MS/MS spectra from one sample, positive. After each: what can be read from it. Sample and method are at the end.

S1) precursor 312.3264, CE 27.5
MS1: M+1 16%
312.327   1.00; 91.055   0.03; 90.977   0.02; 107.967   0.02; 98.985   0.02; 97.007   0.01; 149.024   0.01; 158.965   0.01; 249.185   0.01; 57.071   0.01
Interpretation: Best ion formula, uncertain: C20H42NO+. A better scan would help confirm this. It comes off at 6.8 min.

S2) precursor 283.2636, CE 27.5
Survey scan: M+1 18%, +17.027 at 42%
283.263   1.00 precursor; 164.921   0.63; 95.086   0.46 C7H11+; 81.071   0.34 C6H9+; 109.102   0.33 C8H13+; 83.086   0.28 C6H11+; 89.060   0.25; 121.102   0.23 C9H13+; 69.071   0.19 C5H9+; 97.102   0.18 C7H13+; 135.117   0.17 C10H15+; 71.050   0.16 C4H7O+; 147.999   0.16; 97.006   0.14; 107.086   0.13 C8H11+; 133.086   0.13; 123.117   0.12 C9H15+; 247.243   0.12 C18H31+ loss of 2 H2O; 57.071   0.10 C4H9+; 224.876   0.10; 114.962   0.10; 111.117   0.09 C8H15+; 149.133   0.09 C11H17+; 171.024   0.09; 99.081   0.09 C6H11O+; 265.143   0.09; 55.055   0.08 C4H7+; 67.055   0.08 C5H7+; 151.148   0.08 C11H19+; 97.009   0.07; 107.071   0.07; 71.086   0.07 C5H11+; 222.879   0.07; 125.096   0.06 C8H13O+; 137.133   0.06 C10H17+; 163.149   0.05
Interpretation: Ion C18H35O2+, likely [M+H]+ of C18H34O2; structure open. Confidence 0.91. It comes off at 6.8 min.

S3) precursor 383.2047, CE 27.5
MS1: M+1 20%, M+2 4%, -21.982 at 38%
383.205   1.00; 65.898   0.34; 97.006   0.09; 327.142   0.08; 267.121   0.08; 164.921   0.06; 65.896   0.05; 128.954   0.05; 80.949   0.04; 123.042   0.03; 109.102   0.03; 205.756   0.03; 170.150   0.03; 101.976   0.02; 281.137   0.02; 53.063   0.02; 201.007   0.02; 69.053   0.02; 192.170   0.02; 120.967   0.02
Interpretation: The ion is C18H32NaO7+. It comes off at 6.8 min.

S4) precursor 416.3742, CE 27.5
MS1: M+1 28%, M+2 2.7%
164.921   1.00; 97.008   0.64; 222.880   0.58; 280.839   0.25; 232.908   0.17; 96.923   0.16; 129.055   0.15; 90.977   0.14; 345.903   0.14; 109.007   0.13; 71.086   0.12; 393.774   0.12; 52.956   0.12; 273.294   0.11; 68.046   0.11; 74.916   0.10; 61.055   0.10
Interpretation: Best ion formula, uncertain: C24H50NO4+. A better scan would help confirm this. Some main peaks are unassigned, so the spectrum may be mixed. It comes off at 6.8 min.

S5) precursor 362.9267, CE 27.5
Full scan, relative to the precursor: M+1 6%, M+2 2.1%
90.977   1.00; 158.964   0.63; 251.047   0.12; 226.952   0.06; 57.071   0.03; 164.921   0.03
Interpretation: Likely salt cluster ion: C5H5O10Na6+. Confidence 0.94. It comes off at 6.7 min.

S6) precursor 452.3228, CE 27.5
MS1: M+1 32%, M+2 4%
89.060   1.00 C4H9O2+; 163.133   0.82 C8H19O3+ (piece *OCCOCCOCCCC); 145.123   0.71 C8H17O2+ (piece *CCOCCOCCCC); 155.071   0.63 C8H11O3+; 133.086   0.52 C6H13O3+; 317.197   0.35; 217.108   0.34 C10H17O5+; 239.149   0.21 C10H23O6+; 255.160   0.21; 157.086   0.18 C8H13O3+; 107.071   0.18 C4H11O3+; 97.006   0.15; 57.071   0.15 C4H9+ (piece *CCCC); 149.118   0.12 C7H17O3+; 261.133   0.11; 101.097   0.09 C6H13O+ (piece *CCOCCCC); 177.113   0.08 C8H17O4+; 111.044   0.08 C6H7O2+; 180.895   0.07; 344.826   0.06; 248.883   0.06; 201.112   0.05 C10H17O4+; 69.071   0.05 C5H9+; 71.086   0.04 C5H11+; 80.949   0.04; 101.911   0.04; 246.979   0.04; 242.099   0.04; 99.872   0.04; 81.003   0.04; 82.042   0.04; 83.086   0.04; 176.055   0.04; 84.048   0.04; 120.884   0.04
Interpretation: [M+NH4]+ of C22H42O8, probably Bis[2-(2-butoxyethoxy)ethyl] hexandioate, CCCCOCCOCCOC(=O)CCCCC(=O)OCCOCCOCCCC. Confidence 0.71. It comes off at 6.7 min.
Possible structures for C22H42O8 [M+NH4]+ (probability): 0.71 Bis[2-(2-butoxyethoxy)ethyl] hexandioate, CCCCOCCOCCOC(=O)CCCCC(=O)OCCOCCOCCCC; 0.29 not listed

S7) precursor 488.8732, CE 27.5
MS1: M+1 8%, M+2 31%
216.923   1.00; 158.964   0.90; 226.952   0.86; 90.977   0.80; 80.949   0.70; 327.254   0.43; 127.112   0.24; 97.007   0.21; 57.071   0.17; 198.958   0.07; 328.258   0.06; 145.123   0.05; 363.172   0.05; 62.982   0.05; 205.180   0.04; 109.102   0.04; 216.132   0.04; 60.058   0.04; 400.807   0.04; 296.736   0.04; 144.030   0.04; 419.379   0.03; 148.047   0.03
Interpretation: Likely inorganic or metal-containing ion. Confidence 0.80. It comes off at 6.8 min.

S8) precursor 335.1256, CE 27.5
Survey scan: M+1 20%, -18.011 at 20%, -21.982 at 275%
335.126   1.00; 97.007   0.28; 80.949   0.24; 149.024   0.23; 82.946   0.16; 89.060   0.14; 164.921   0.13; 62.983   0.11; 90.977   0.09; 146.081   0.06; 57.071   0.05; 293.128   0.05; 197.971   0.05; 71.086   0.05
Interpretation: The ion is C19H20NaO4+. This ion alone may not settle the call. It comes off at 6.8 min.

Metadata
Species: Homo sapiens
Mass spectrometer: Thermo Q Exactive Orbitrap
Sample: time: day 0; extract: hexane phase; method: hexane phase; reversed phase C18; positive mode; treatment: adipogenic differentiation cocktail; material: Adipocyte spheroids; strain: TERT-hWA
Project: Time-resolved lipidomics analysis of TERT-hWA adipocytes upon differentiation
